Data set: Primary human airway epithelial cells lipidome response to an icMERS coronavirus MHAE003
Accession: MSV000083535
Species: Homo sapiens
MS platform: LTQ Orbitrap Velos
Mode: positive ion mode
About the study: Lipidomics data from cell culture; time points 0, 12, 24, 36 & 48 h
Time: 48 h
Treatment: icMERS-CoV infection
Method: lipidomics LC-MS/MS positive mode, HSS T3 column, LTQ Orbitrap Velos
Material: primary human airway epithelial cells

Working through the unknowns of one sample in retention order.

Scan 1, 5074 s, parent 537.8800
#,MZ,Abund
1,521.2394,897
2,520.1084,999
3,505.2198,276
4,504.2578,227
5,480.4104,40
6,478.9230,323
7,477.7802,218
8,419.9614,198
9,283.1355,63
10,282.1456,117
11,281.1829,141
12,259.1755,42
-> Likely inorganic or metal-containing ion. This scan alone may not settle the call.

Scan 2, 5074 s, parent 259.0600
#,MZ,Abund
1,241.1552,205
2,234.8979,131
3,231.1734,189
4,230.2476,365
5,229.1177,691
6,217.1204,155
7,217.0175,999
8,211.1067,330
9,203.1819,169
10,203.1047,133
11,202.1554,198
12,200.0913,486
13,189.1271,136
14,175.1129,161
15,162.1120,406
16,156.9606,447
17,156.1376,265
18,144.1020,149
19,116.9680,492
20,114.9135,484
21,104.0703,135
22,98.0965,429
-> Low-mass fragments fit 104.0703 C4H10NO2+, 98.0965 C6H12N+.

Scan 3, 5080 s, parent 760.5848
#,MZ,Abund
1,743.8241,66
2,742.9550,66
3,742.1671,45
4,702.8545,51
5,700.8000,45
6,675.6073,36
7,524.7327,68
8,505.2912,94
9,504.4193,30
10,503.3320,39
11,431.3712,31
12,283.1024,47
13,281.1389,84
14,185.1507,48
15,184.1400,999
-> Best ion formula, uncertain: C42H83NO8P+. This scan alone may not settle the call. Some main peaks are unassigned, so the spectrum may be mixed.

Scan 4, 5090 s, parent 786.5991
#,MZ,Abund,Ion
1,769.8417,74,
2,768.8572,229,
3,767.8566,46,
4,750.7219,35,
5,728.8105,128,
6,727.7999,59,
7,726.8044,53,
8,715.2378,31,
9,701.5286,80,C43H74O5P+ loss of CH11NO3
10,679.9771,39,
11,601.7876,49,
12,522.5107,30,
13,184.1106,999,
-> Best ion formula, uncertain: C44H85NO8P+.

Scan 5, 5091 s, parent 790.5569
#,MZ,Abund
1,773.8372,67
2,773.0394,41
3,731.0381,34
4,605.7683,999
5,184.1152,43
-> Ion formula C42H81NO10P+; adduct and structure open. This scan alone may not settle the call. Some main peaks are unassigned, so the spectrum may be mixed.

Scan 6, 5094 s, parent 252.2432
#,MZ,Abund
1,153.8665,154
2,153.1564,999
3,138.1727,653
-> Ion formula C15H30N3+; adduct and structure open. This scan alone may not settle the call. Some main peaks are unassigned, so the spectrum may be mixed.

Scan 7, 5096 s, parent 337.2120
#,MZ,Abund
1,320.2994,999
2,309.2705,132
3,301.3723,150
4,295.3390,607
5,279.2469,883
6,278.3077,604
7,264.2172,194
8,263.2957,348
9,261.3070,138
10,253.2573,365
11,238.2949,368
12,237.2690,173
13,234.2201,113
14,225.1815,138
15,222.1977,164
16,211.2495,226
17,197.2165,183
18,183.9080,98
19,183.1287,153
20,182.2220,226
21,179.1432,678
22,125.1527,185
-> Best ion formula, uncertain: C18H29N2O4+.

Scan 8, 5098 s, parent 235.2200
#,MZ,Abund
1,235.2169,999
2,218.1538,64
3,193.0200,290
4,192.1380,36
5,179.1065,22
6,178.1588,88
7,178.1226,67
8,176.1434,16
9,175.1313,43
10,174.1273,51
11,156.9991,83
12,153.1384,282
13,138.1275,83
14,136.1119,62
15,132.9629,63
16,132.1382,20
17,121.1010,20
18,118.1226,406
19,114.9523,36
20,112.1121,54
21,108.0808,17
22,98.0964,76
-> Not annotated.
